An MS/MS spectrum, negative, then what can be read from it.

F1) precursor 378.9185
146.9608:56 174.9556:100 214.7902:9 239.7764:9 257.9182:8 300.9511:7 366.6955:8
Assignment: Likely inorganic or metal-containing ion. A better scan would help confirm this. Elutes at 7.0 min. Collision energy 35.

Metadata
Sample origin: Vibrio cholerae
Instrument: Thermo Fusion Orbitrap
Study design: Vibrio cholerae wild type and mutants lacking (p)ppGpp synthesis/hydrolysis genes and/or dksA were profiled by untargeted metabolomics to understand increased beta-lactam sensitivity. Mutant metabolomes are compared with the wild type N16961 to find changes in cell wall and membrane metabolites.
Run details: method: rp neg; material: bacterial cells; strain: N16961 background; sample source: Bacterial origin; factor: mutanat
Dataset: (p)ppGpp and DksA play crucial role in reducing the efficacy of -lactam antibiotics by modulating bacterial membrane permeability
